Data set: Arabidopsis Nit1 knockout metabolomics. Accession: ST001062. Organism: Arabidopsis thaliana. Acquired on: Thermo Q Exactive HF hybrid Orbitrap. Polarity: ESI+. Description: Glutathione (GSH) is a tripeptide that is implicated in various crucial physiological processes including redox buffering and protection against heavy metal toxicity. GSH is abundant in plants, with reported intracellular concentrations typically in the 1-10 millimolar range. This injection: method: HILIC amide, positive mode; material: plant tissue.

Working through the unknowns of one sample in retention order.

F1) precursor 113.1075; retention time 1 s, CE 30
picco 58.7726: 15; picco 67.4712: 14;
picco 69.7455: 19; picco 70.0654: 83 = C4H8N+;
picco 89.7879: 13; picco 96.0810: 100 = C6H10N+;
picco 113.1075: 78 = precursor
Assignment: Composition C6H13N2+; not identified further.
Structure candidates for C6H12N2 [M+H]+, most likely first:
  2,4,5-trimethyl-2,3-dihydro-1H-imidazole, CC1=C(C)NC(C)N1, p=0.06
  5,6-dimethyl-1,2,3,6-tetrahydropyrazine, CC1=NCCNC1C, p=0.06
  1,2,3,6,7,8-hexahydro-1,4-diazocine, C1=NCCNCCC1, p=0.06
  1-[(2R)-pyrrolidin-2-yl]ethanimine, CC(=N)C1CCCN1, p=0.03
  other, p=0.79

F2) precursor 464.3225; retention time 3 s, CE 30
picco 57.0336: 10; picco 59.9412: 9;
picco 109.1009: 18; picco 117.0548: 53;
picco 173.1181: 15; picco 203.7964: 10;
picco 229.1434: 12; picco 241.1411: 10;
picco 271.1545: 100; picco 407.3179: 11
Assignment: Small ions: 117.0548 C5H9O3+, 109.1009 C8H13+, 57.0336 C3H5O+. Candidate ion formulas, none certain: C23H46NO8+, score 0.41. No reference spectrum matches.

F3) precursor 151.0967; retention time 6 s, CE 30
picco 77.0784: 5; picco 89.0599: 100 = C4H9O2+;
picco 95.0860: 7; picco 105.0705: 8;
picco 123.0809: 36
Assignment: [M+H]+ of C6H14O4; best candidate, uncertain: Triethylene glycol, OCCOCCOCCO.
Structure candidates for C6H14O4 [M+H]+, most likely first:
  Triethylene glycol, OCCOCCOCCO, p=0.67
  other, p=0.33

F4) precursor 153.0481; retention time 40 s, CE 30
picco 55.9724: 3; picco 79.0543: 37 = C6H7+;
picco 81.0700: 8 = C6H9+; picco 94.0653: 100 = C6H8N+;
picco 107.0857: 48; picco 111.0806: 13;
picco 125.0965: 46; picco 132.1084: 4;
picco 135.0808: 21; picco 136.0218: 74 = C7H6NS+;
picco 153.0482: 94 = precursor
Assignment: [M+H]+ of C7H8N2S; best candidate, uncertain: 1-Phenyl-2-thiourea, NC(=S)Nc1ccccc1. Class: Benzene and substituted derivatives.
Structure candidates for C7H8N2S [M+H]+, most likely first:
  1-Phenyl-2-thiourea, NC(=S)Nc1ccccc1, p=0.69
  other, p=0.31

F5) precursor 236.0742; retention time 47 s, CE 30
picco 50.0638: 8; picco 79.9497: 9;
picco 141.0008: 16 = C6H5O2S+; picco 164.0612: 9;
picco 214.1635: 64; picco 219.0478: 100 = C12H11O2S+
Assignment: Best ion formula, uncertain: C12H14NO2S+.

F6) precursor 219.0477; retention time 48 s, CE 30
picco 53.0389: 14 = C4H5+; picco 95.0493: 73 = C6H7O+;
picco 105.0451: 33; picco 141.0006: 100 = C6H5O2S+ (piece *S(=O)(=O)c1ccccc1);
picco 197.9662: 3; picco 219.0479: 97 = precursor
Assignment: [M+H]+ of C12H10O2S, probably Diphenylsulfone, O=S(=O)(c1ccccc1)c1ccccc1. Class: Benzene and substituted derivatives.
Structure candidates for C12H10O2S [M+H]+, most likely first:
  Diphenylsulfone, O=S(=O)(c1ccccc1)c1ccccc1, p=0.90
  other, p=0.10

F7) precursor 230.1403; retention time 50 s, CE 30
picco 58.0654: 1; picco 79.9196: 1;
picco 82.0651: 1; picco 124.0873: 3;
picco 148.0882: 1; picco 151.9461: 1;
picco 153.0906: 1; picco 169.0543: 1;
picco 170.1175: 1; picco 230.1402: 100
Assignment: Composition C12H16N5+; not identified further. This scan alone may not settle the call.

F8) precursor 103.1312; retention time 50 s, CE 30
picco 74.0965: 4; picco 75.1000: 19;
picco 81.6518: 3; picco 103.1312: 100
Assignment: Composition C6H16N+; not identified further. The selected precursor is its M+1 isotope peak.

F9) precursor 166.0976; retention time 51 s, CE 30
picco 124.0871: 100 = C6H10N3+; picco 125.0711: 7 = C6H9N2O+;
picco 166.0979: 41 = precursor
Assignment: C8H12N3O+; most likely C8H11N3O as [M+H]+. No structure assigned. Class: Organonitrogen compounds.

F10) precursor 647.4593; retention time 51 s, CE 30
picco 57.0702: 18 = C4H9+; picco 71.9366: 3;
picco 71.9417: 1; picco 91.0542: 1 = C7H7+;
picco 105.0701: 1; picco 133.1011: 1 = C10H13+;
picco 147.1169: 15 = C11H15+; picco 161.1324: 1 = C12H17+;
picco 161.8561: 1; picco 161.8728: 1;
picco 189.1643: 4 = C14H21+; picco 235.0522: 6 = C12H12O3P+;
picco 291.1145: 16 = C16H20O3P+; picco 329.1684: 2;
picco 347.1773: 19 = C20H28O3P+; picco 367.1462: 1;
picco 385.2290: 4; picco 403.2429: 2;
picco 423.2075: 1; picco 441.2916: 16;
picco 591.3969: 4 = C38H56O3P+; picco 647.4590: 100 = precursor
Assignment: [M+H]+ of C42H63O3P; best candidate, uncertain: Irgafos 168, CC(C)(C)c1ccc(OP(Oc2ccc(C(C)(C)C)cc2C(C)(C)C)Oc2ccc(C(C)(C)C)cc2C(C)(C)C)c(C(C)(C)C)c1. Class: Benzene and substituted derivatives.
Structure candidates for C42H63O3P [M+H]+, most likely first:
  Irgafos 168, CC(C)(C)c1ccc(OP(Oc2ccc(C(C)(C)C)cc2C(C)(C)C)Oc2ccc(C(C)(C)C)cc2C(C)(C)C)c(C(C)(C)C)c1, p=0.61
  tris(3,5-ditert-butylphenyl) phosphite, CC(C)(C)c1cc(OP(Oc2cc(C(C)(C)C)cc(C(C)(C)C)c2)Oc2cc(C(C)(C)C)cc(C(C)(C)C)c2)cc(C(C)(C)C)c1, p=0.04
  other, p=0.35

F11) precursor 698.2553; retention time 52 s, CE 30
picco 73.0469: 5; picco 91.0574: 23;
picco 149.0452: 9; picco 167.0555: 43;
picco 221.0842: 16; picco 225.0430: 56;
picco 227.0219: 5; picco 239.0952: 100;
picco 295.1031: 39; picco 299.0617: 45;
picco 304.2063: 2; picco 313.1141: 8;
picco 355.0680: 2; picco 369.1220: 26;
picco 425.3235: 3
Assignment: Likely siloxane background ion.

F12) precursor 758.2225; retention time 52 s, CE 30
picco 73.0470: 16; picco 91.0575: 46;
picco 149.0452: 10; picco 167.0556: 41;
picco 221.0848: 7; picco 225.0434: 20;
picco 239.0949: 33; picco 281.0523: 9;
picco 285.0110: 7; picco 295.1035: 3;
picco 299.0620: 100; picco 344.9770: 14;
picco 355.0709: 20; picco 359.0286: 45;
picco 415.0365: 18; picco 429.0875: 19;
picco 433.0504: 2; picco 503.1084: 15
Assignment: Likely siloxane background ion.

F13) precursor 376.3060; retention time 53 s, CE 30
picco 55.0546: 10 = C4H7+; picco 57.0702: 19 = C4H9+;
picco 71.0857: 22 = C5H11+; picco 83.0492: 9 = C5H7O+;
picco 83.0856: 2; picco 101.0598: 62 = C5H9O2+;
picco 101.0962: 11 = C6H13O+; picco 111.0442: 72 = C6H7O2+;
picco 119.1070: 4; picco 129.0547: 100 = C6H9O3+;
picco 147.0653: 80 = C6H11O4+; picco 155.0703: 47 = C8H11O3+;
picco 173.0810: 31 = C8H13O4+; picco 185.1543: 2;
picco 211.1333: 12; picco 229.1435: 12;
picco 241.1795: 10; picco 247.1543: 25 = C12H23O5+;
picco 285.2064: 10; picco 359.2782: 4
Assignment: Tentatively 1-O-(2-butoxyethyl) 6-O-(2-ethylhexyl) hexanedioate, CCCCOCCOC(=O)CCCCC(=O)OCC(CC)CCCC or a related isomer (C20H38O5, [M+NH4]+).
Structure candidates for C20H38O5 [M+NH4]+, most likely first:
  1-O-(2-butoxyethyl) 6-O-(2-ethylhexyl) hexanedioate, CCCCOCCOC(=O)CCCCC(=O)OCC(CC)CCCC, p=0.34
  6-O-(2-butoxyethyl) 1-O-octyl hexanedioate, CCCCCCCCOC(=O)CCCCC(=O)OCCOCCCC, p=0.25
  other, p=0.41

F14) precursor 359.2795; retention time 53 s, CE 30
picco 55.0546: 20 = C4H7+; picco 57.0702: 29 = C4H9+;
picco 59.0495: 3; picco 71.0857: 28 = C5H11+;
picco 83.0492: 15 = C5H7O+; picco 83.0856: 4;
picco 101.0599: 100 = C5H9O2+; picco 101.0962: 13 = C6H13O+;
picco 111.0442: 90 = C6H7O2+; picco 119.1067: 3;
picco 129.0547: 96 = C6H9O3+; picco 147.0653: 74 = C6H11O4+;
picco 155.0703: 61 = C8H11O3+; picco 157.0863: 2;
picco 173.0810: 37 = C8H13O4+; picco 211.1330: 10;
picco 229.1436: 7 = C12H21O4+; picco 247.1544: 7 = C12H23O5+;
picco 285.2063: 7 = C16H29O4+
Assignment: Tentatively 1-O-(2-butoxyethyl) 6-O-(2-ethylhexyl) hexanedioate, CCCCOCCOC(=O)CCCCC(=O)OCC(CC)CCCC or a related isomer (C20H38O5, [M+H]+).
Structure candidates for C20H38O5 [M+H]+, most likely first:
  1-O-(2-butoxyethyl) 6-O-(2-ethylhexyl) hexanedioate, CCCCOCCOC(=O)CCCCC(=O)OCC(CC)CCCC, p=0.24
  6-O-(2-butoxyethyl) 1-O-octyl hexanedioate, CCCCCCCCOC(=O)CCCCC(=O)OCCOCCCC, p=0.20
  other, p=0.56

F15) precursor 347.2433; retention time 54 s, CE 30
picco 55.0546: 10 = C4H7+; picco 57.0702: 13 = C4H9+;
picco 83.0856: 7 = C6H11+; picco 101.0962: 20 = C6H13O+;
picco 111.0441: 15 = C6H7O2+; picco 155.0703: 100 = C8H11O3+;
picco 157.0859: 3; picco 173.0809: 5 = C8H13O4+;
picco 211.1330: 10; picco 229.1436: 4;
picco 273.1698: 6 = C14H25O5+; picco 299.1613: 2
Assignment: [M+H]+ of C18H34O6; best candidate, uncertain: bis(2-butoxyethyl) hexanedioate, CCCCOCCOC(=O)CCCCC(=O)OCCOCCCC.
Structure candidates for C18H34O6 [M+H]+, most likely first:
  bis(2-butoxyethyl) hexanedioate, CCCCOCCOC(=O)CCCCC(=O)OCCOCCCC, p=0.56
  bis(2-butan-2-yloxyethyl) hexanedioate, CCC(C)OCCOC(=O)CCCCC(=O)OCCOC(C)CC, p=0.04
  6-O-[2-(2-butoxyethoxy)ethyl] 1-O-butyl hexanedioate, CCCCOCCOCCOC(=O)CCCCC(=O)OCCCC, p=0.03
  other, p=0.37

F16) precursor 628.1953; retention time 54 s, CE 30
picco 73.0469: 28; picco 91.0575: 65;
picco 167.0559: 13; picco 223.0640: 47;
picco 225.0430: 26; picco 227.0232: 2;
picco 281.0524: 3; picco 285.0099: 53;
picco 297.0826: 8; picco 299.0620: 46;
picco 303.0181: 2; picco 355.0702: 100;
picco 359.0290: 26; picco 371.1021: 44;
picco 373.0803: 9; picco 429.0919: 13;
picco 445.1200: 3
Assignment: Likely siloxane background ion.

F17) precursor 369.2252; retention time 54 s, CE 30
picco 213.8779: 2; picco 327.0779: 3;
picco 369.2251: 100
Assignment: Composition C18H34NaO6+; not identified further. This ion alone may not settle the call.

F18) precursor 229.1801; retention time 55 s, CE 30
picco 55.0546: 13 = C4H7+; picco 57.0702: 21 = C4H9+;
picco 59.0496: 3; picco 67.0544: 21 = C5H7+;
picco 83.0493: 5 = C5H7O+; picco 83.0856: 8 = C6H11+;
picco 95.0858: 3; picco 101.0963: 9 = C6H13O+;
picco 109.1013: 52 = C8H13+; picco 111.0441: 22 = C6H7O2+;
picco 119.0861: 4; picco 127.0751: 3;
picco 129.0545: 2; picco 137.0965: 4;
picco 155.0703: 100; picco 155.1067: 9 = C9H15O2+;
picco 173.1174: 38 = C9H17O3+
Assignment: C13H25O3+; most likely C13H24O3 as [M+H]+. No structure assigned.

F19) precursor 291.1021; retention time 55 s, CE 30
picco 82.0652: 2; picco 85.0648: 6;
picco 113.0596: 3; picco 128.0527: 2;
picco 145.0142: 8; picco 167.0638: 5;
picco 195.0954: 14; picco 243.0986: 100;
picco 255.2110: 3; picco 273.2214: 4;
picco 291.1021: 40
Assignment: Neutral losses: CH4S to 243.0986. Small ions: 85.0648 C5H9O+. No formula scored well. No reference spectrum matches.

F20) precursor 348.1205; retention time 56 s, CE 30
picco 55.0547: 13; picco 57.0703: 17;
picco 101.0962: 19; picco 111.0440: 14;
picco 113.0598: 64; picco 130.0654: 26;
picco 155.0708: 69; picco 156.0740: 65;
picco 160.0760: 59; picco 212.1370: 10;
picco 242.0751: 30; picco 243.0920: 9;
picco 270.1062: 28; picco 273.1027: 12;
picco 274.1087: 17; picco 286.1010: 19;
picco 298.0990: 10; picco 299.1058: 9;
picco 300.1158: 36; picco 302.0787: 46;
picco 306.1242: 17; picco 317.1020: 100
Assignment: Neutral losses: C2H6O to 302.0787, CH4S to 300.1158. Small ions: 155.0708 C8H11O3+, 130.0654 C9H8N+, 113.0598 C6H9O2+, 111.0440 C6H7O2+, 101.0962 C6H13O+, 57.0703 C4H9+, 55.0547 C4H7+. Often a marker: 130.0654 (indole methylene); isomers are possible. No formula scored well. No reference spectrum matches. The spectrum may be mixed.

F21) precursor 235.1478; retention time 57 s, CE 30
picco 81.0006: 14 = CH5O2S+; picco 93.0701: 2;
picco 138.1278: 8 = C9H16N+; picco 218.1212: 100 = C10H20NO2S+;
picco 235.1475: 4 = precursor
Assignment: [M+NH4]+ of C10H19NO2S; best candidate, uncertain: 9-methylsulfonylnonanenitrile, CS(=O)(=O)CCCCCCCCC#N. Class: Sulfonyls.
Structure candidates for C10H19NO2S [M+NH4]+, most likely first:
  9-methylsulfonylnonanenitrile, CS(=O)(=O)CCCCCCCCC#N, p=0.68
  other, p=0.32

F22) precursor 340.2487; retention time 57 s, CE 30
picco 55.0545: 24 = C4H7+; picco 57.0702: 63 = C4H9+;
picco 58.0736: 25; picco 69.0701: 70 = C5H9+;
picco 70.0733: 30; picco 71.0857: 39 = C5H11+;
picco 81.0701: 37 = C6H9+; picco 83.0856: 74 = C6H11+;
picco 84.0891: 41; picco 95.0857: 97 = C7H11+;
picco 97.1014: 63 = C7H13+; picco 98.1046: 49;
picco 99.0441: 29 = C5H7O2+; picco 109.1011: 31 = C8H13+;
picco 111.1172: 28 = C8H15+; picco 112.1201: 27;
picco 121.1012: 34 = C9H13+; picco 136.1201: 25;
picco 287.2009: 36 = C19H27O2+; picco 305.2109: 100 = C19H29O3+;
picco 305.3113: 53; picco 323.3222: 85
Assignment: Best ion formula, uncertain: C19H34NO4+. The spectrum may be mixed.
